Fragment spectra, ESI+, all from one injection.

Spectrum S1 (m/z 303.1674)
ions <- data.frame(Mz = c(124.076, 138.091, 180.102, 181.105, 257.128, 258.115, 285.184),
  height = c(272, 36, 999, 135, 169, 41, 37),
  ann = c("C7H10NO+ (loss of C10H13NO2)", NA, "C10H14NO2+ (loss of C7H9NO)", NA, "C15H17N2O2+ (loss of C2H6O)", NA, NA))
Interpretation: C17H23N2O3+; most likely C17H22N2O3 as [M+H]+. No structure assigned. (p = 0.73). It comes off at 183 s.

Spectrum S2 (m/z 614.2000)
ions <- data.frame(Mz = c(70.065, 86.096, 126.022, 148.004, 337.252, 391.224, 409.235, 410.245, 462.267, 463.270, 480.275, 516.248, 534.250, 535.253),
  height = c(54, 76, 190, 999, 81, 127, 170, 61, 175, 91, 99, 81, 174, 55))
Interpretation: Small ions: 86.096 C5H12N+, 70.065 C4H8N+. It comes off at 183 s.

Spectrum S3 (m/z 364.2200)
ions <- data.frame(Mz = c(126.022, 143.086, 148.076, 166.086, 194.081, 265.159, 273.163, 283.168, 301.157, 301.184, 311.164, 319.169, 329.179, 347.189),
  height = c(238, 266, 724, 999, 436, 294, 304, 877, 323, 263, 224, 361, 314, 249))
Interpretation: Reads as calcium adduct ion (CaC16H38NO3S+). (p = 0.51). It comes off at 183 s.

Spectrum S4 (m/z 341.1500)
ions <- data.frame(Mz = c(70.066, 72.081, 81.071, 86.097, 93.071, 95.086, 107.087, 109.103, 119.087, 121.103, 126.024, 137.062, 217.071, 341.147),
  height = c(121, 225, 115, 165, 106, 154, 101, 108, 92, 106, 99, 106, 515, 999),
  ann = c("C4H8N+", "C4H10N+", "C6H9+", "C5H12N+", "C7H9+", "C7H11+", "C8H11+", NA, NA, NA, NA, NA, NA, "precursor"))
Interpretation: Tentative composition C17H22N2NaO4+. (p = 0.59). It comes off at 184 s.

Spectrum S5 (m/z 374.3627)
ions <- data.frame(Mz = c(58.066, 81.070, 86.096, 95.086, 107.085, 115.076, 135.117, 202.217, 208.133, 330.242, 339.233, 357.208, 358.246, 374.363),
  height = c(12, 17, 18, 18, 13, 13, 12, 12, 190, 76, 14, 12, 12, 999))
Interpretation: Small ions: 135.117 C10H15+, 107.085 C8H11+, 95.086 C7H11+, 86.096 C5H12N+, 81.070 C6H9+, 58.066 C3H8N+. It comes off at 184 s.

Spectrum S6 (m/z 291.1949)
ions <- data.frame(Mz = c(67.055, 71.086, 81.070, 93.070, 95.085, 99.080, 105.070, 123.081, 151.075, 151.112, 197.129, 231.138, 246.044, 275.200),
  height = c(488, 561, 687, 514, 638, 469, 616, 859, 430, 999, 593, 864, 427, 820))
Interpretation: Small ions: 105.070 C8H9+, 95.085 C7H11+, 93.070 C7H9+, 81.070 C6H9+, 71.086 C5H11+, 67.055 C5H7+. It comes off at 185 s.

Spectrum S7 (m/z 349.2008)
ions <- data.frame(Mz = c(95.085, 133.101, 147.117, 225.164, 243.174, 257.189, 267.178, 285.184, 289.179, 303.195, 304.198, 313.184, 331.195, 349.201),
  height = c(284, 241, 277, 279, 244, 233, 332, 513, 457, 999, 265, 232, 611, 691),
  ann = c("C7H11+", "C10H13+", "C11H15+", "C17H21+ (loss of C3H8O5)", "C17H23O+ (loss of C3H6O4)", "C18H25O+ (loss of C2H4O4)", NA, "C19H25O2+ (loss of CH2O2 + H2O)", "C18H25O3+ (loss of C2H4O2)", "C19H27O3+ (loss of CH2O2)", NA, NA, NA, "precursor"))
Interpretation: C20H29O5+; most likely C20H28O5 as [M+H]+. No structure assigned. (p = 0.87). It comes off at 186 s.

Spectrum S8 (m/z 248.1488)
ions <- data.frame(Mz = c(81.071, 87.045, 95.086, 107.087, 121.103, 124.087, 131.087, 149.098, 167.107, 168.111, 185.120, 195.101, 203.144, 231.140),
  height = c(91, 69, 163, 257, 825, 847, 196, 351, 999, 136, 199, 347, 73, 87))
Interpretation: The ion is C11H22NO5+. A better scan would help confirm this. It comes off at 186 s.

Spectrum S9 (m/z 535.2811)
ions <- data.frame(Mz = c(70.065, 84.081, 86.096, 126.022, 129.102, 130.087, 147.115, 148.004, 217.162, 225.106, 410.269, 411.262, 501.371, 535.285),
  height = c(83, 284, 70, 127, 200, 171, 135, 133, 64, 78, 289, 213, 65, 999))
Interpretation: Small ions: 86.096 C5H12N+, 84.081 C5H10N+, 70.065 C4H8N+. Often a marker: 86.096 (leucine or isoleucine immonium), 84.081 (lysine or pipecolate immonium), 70.065 (proline immonium); isomers are possible. It comes off at 186 s.

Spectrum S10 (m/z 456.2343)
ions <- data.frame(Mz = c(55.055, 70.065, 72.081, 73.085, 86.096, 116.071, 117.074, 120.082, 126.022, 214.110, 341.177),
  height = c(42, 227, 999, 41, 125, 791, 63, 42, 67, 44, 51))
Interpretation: Small ions: 116.071 C5H10NO2+, 86.096 C5H12N+, 72.081 C4H10N+, 70.065 C4H8N+. Often a marker: 70.065 (proline immonium); isomers are possible. It comes off at 186 s.

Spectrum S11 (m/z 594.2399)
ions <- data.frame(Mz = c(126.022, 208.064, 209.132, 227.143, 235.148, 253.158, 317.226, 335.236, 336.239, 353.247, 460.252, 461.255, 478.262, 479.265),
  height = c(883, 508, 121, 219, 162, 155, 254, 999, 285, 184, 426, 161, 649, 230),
  ann = c("C2H8NO3S+", "C7H14NO4S+", "C16H17+", "C16H19O+", "C18H19+", "C18H21O+", "C24H29+", "C24H31O+", NA, "C24H33O2+", NA, NA, NA, NA))
Interpretation: C26H44NO10S2+; most likely C26H43NO10S2 as [M+H]+. No structure assigned. Class: Steroids and steroid derivatives. (p = 0.85). It comes off at 187 s.
Ranked candidates for C26H43NO10S2 [M+H]+: CC(CCC(=O)NCCS(=O)(=O)O)C1CCC2C3C(=O)CC4CC(OS(=O)(=O)O)CCC4(C)C3CC(O)C12C (in silico) (0.04); CC(CCC(=O)NCCS(=O)(=O)O)C1CCC2C3C(OS(=O)(=O)O)CC4CC(=O)CCC4(C)C3CC(O)C12C (in silico) (0.03); CC(CCC(=O)NCCS(=O)(=O)O)C1CCC2C3C(O)CC4CC(=O)CCC4(C)C3CC(OS(=O)(=O)O)C12C (in silico) (0.03); not listed (0.90)

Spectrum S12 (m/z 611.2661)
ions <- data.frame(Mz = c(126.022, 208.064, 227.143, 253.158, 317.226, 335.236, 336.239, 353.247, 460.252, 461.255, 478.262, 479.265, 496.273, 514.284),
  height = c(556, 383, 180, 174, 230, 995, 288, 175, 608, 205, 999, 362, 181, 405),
  ann = c("C2H8NO3S+", "C7H14NO4S+", "C16H19O+", NA, NA, NA, NA, NA, NA, NA, NA, NA, "C23H46NO6S2+ (loss of C3HNO4)", "C26H44NO7S+ (loss of H3NO3S)"))
Interpretation: C26H47N2O10S2+; most likely C26H43NO10S2 as [M+NH4]+. No structure assigned. Class: Steroids and steroid derivatives. (p = 0.84). It comes off at 188 s.

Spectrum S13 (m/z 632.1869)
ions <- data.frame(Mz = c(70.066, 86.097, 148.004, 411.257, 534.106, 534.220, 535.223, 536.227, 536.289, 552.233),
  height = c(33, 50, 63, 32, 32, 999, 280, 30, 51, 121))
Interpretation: Neutral losses: SO3 to 552.233. Small ions: 86.097 C5H12N+. It comes off at 188 s.

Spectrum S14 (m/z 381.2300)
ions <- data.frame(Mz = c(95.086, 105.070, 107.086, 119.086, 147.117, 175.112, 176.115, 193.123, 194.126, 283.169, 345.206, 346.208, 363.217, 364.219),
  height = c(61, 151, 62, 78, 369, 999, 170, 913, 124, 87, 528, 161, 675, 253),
  ann = c("C7H11+", "C8H9+", "C8H11+", "C9H11+", "C11H15+", "C12H15O+", NA, "C12H17O2+ (loss of C9H16O4)", NA, "C19H23O2+ (loss of C2H10O4)", "C21H29O4+ (loss of 2 H2O)", NA, "C21H31O5+ (loss of H2O)", NA))
Interpretation: C21H33O6+; most likely C21H32O6 as [M+H]+. No structure assigned. (p = 0.75). It comes off at 189 s.

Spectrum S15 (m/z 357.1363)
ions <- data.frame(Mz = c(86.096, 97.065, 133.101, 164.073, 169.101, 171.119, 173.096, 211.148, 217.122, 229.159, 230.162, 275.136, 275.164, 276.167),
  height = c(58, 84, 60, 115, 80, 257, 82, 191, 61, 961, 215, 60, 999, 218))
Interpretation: Small ions: 169.101 C13H13+, 133.101 C10H13+, 86.096 C5H12N+. It comes off at 189 s.

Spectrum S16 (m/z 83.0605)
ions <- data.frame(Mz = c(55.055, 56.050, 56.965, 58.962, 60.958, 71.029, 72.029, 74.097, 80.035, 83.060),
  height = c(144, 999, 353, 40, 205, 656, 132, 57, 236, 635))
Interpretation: The ion is C4H7N2+. A better scan would help confirm this. It comes off at 189 s.

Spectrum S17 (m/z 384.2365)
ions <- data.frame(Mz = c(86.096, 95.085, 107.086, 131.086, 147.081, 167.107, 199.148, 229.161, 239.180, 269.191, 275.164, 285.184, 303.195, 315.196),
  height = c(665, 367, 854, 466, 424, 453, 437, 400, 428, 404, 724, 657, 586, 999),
  ann = c(NA, "C7H11+", "C8H11+", "C10H11+", "C10H11O+", "C10H15O2+", "C15H19+ (loss of C5H15NO6)", NA, "C18H23+ (loss of C2H11NO6)", "C19H25O+ (loss of CH9NO5)", "C17H23O3+ (loss of C3H11NO3)", "C19H25O2+ (loss of CH9NO4)", "C19H27O3+ (loss of CH7NO3)", NA))
Interpretation: The ion is C20H34NO6+. (p = 0.92). It comes off at 190 s.

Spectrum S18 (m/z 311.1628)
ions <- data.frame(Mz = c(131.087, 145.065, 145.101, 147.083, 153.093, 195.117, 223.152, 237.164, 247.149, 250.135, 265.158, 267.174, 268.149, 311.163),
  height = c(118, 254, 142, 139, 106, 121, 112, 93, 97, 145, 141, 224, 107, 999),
  ann = c(NA, "C10H9O+ (loss of C10H14O2)", "C11H13+ (loss of C9H10O3)", NA, NA, "C15H15+ (loss of C5H8O3)", NA, "C18H21+ (loss of C2H2O3)", "C19H19+ (loss of CH2O2 + H2O)", NA, "C19H21O+ (loss of CH2O2)", "C19H23O+ (loss of CO2)", NA, "precursor"))
Interpretation: Tentative composition C20H23O3+. A better scan would help confirm this. (p = 0.80). It comes off at 190 s.

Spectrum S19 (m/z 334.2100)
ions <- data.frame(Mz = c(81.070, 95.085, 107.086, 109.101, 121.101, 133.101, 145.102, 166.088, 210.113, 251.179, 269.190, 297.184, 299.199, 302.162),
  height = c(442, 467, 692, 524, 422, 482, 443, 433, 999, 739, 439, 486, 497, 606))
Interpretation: Tentative composition C20H29O4+. What was isolated is the M+1 isotope of that ion. (p = 0.87). It comes off at 190 s.

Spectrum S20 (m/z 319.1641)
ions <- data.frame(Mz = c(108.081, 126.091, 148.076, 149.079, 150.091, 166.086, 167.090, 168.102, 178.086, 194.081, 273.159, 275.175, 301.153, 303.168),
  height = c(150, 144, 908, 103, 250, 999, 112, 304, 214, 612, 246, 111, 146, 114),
  ann = c("C7H10N+", "C7H12NO+ (loss of C10H11NO3)", "C9H10NO+ (loss of C8H13NO3)", NA, "C9H12NO+ (loss of C8H11NO3)", "C9H12NO2+ (loss of C8H11NO2)", NA, "C9H14NO2+ (loss of C8H9NO2)", "C10H12NO2+ (loss of C7H11NO2)", "C10H12NO3+ (loss of C7H11NO)", "C16H21N2O2+ (loss of CH2O2)", "C16H23N2O2+ (loss of CO2)", "C17H21N2O3+ (loss of H2O)", NA))
Interpretation: C17H23N2O4+; most likely C17H22N2O4 as [M+H]+. No structure assigned. (p = 0.82). It comes off at 191 s.

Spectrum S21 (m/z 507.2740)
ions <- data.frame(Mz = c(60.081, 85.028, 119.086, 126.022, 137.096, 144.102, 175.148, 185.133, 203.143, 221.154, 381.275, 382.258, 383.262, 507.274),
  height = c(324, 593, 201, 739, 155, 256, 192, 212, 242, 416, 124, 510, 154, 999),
  ann = c("C3H10N+", "C4H5O2+", "C9H11+", "C2H8NO3S+", "C9H13O+", "C7H14NO2+", "C13H19+", "C14H17+", "C14H19O+", "C14H21O2+", "C21H37N2O4+ (loss of C2H6O4S)", "C21H36NO5+ (loss of C2H7NO3S)", NA, "precursor"))
Interpretation: C23H43N2O8S+; most likely C23H42N2O8S as [M+H]+. No structure assigned. (p = 0.78). It comes off at 191 s.
Ranked candidates for C23H42N2O8S [M+H]+: C[N+](C)(C)CC(CC(=O)[O-])OC(=O)CCCCCCCC=CCCCC(=O)NCCS(=O)(=O)O (in silico) (0.11); not listed (0.89)

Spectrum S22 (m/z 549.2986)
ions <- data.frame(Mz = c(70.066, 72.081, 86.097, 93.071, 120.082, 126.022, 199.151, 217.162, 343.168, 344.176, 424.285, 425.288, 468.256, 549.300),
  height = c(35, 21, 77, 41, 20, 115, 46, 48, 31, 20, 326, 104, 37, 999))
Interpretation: Small ions: 120.082 C8H10N+, 93.071 C7H9+, 86.097 C5H12N+, 72.081 C4H10N+, 70.066 C4H8N+. Often a marker: 86.097 (leucine or isoleucine immonium); isomers are possible. It comes off at 192 s.

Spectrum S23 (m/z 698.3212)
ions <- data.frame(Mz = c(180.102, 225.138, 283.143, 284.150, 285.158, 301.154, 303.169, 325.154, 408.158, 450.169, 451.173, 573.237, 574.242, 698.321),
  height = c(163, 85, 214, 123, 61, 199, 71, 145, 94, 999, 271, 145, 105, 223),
  ann = c("C10H14NO2+", NA, NA, NA, NA, NA, NA, NA, NA, NA, NA, "C28H37N4O7S+ (loss of C7H11NO)", "C33H36NO8+ (loss of C2H12N4S)", "precursor"))
Interpretation: C35H48N5O8S+; most likely C35H47N5O8S as [M+H]+. No structure assigned. Class: Tetrapyrroles and derivatives. (p = 0.85). It comes off at 192 s.

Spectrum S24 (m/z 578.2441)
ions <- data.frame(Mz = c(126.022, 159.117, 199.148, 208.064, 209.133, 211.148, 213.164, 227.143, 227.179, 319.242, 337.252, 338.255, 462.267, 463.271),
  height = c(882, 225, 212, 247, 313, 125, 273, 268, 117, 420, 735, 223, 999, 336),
  ann = c("C2H8NO3S+", "C12H15+", "C15H19+", "C7H14NO4S+", "C16H17+", "C16H19+", "C16H21+", "C16H19O+", "C17H23+", "C24H31+", "C24H33O+", NA, NA, NA))
Interpretation: Tentatively 3-Sulfocholyltaurine, CC(CCC(=O)NCCS(=O)(=O)O)C1CCC2C3C(O)CC4CC(OS(=O)(=O)O)CCC4(C)C3CC(O)C12C or a related isomer (C26H45NO10S2, [M+H-H2O]+). Class: Steroids and steroid derivatives. (p = 0.52). It comes off at 194 s.
Ranked candidates: 3-Sulfocholyltaurine, CC(CCC(=O)NCCS(=O)(=O)O)C1CCC2C3C(O)CC4CC(OS(=O)(=O)O)CCC4(C)C3CC(O)C12C as [M+H-H2O]+ (0.20); CC(CCC(=O)NCCS(=O)(=O)O)C1CCC2C3C(OS(=O)(=O)O)CC4CC(O)CCC4(C)C3CC(O)C12C as [M+H-H2O]+ (0.07); CC(CCC(=O)NCCS(=O)(=O)O)C1CCC2C3C(O)C=C4CC(OS(=O)(=O)O)CCC4(C)C3CCC12C as [M+H]+ (0.06); not listed (0.67)

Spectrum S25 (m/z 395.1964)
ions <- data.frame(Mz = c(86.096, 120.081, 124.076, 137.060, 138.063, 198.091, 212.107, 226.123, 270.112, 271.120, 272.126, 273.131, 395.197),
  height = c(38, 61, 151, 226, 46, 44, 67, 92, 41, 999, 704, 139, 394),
  ann = c(NA, "C8H10N+", "C7H10NO+", "C8H9O2+", NA, "C13H12NO+ (loss of C10H15NO3)", "C14H14NO+ (loss of C9H13NO3)", "C15H16NO+ (loss of C8H11NO3)", "C16H16NO3+ (loss of C7H11NO)", NA, "C16H18NO3+ (loss of C7H9NO)", NA, "precursor"))
Interpretation: Tentative composition C23H27N2O4+. (p = 0.81). It comes off at 194 s.

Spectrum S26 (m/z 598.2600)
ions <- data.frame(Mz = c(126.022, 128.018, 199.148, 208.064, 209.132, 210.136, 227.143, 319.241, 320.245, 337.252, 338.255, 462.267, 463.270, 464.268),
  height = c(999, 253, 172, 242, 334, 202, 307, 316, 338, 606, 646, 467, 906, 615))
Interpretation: C26H46NO10S2+; most likely C26H45NO10S2 as [M+H]+. No structure assigned. What was isolated is the M+2 isotope of that ion. (p = 0.76). It comes off at 194 s.

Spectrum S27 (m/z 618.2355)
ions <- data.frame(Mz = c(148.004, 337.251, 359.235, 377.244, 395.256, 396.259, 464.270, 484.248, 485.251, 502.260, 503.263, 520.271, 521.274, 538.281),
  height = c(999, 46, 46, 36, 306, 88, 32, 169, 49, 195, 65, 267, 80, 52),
  ann = c(NA, NA, NA, NA, NA, NA, NA, NA, NA, NA, NA, "C26H43NNaO6S+ (loss of H2O4S)", NA, "C26H45NNaO7S+ (loss of SO3)"))
Interpretation: Tentatively 3-Sulfocholyltaurine, CC(CCC(=O)NCCS(=O)(=O)O)C1CCC2C3C(O)CC4CC(OS(=O)(=O)O)CCC4(C)C3CC(O)C12C or a related isomer (C26H45NO10S2, [M+Na]+). Class: Steroids and steroid derivatives. (p = 0.52). It comes off at 195 s.
Ranked candidates for C26H45NO10S2 [M+Na]+: 3-Sulfocholyltaurine, CC(CCC(=O)NCCS(=O)(=O)O)C1CCC2C3C(O)CC4CC(OS(=O)(=O)O)CCC4(C)C3CC(O)C12C (0.14); CC(CCC(=O)NCCS(=O)(=O)O)C1CCC2C3C(OS(=O)(=O)O)CC4CC(O)CCC4(C)C3CC(O)C12C (0.09); CC(CCC(=O)NCCS(=O)(=O)O)C1CCC2C3C(OS(=O)(=O)O)C(O)C4CC(O)CCC4(C)C3CCC12C (0.07); not listed (0.70)

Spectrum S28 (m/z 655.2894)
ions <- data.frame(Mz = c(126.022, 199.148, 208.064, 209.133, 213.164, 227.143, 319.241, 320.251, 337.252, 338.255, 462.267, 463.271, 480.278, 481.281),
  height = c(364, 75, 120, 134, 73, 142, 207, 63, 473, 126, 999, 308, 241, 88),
  ann = c("C2H8NO3S+", "C15H19+", "C7H14NO4S+", NA, "C16H21+", "C16H19O+", NA, NA, NA, NA, NA, NA, NA, NA))
Interpretation: C28H51N2O11S2+; most likely C28H47NO11S2 as [M+NH4]+. No structure assigned. Class: Steroids and steroid derivatives. (p = 0.75). It comes off at 196 s.

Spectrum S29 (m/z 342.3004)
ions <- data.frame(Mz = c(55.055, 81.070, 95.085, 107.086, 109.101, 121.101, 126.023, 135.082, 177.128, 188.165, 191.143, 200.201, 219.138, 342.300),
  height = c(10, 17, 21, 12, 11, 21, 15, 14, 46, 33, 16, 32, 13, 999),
  ann = c("C4H7+", "C6H9+", "C7H11+", "C8H11+", "C8H13+", "C9H13+", NA, NA, "C12H17O+ (loss of C8H23NO2)", "C10H22NO2+ (loss of C10H18O)", NA, "C12H26NO+ (loss of C8H14O2)", NA, "precursor"))
Interpretation: Tentative composition C20H40NO3+. (p = 0.73). It comes off at 196 s.

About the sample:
Source: Mus musculus
Instrument: Q Exactive
Sample: health: healthy; time: age 15 weeks; medium: high-fat diet; treatment: air (control); genotype: Ldlr knockout; method: RPLC positive mode Q Exactive; material: feces
Title: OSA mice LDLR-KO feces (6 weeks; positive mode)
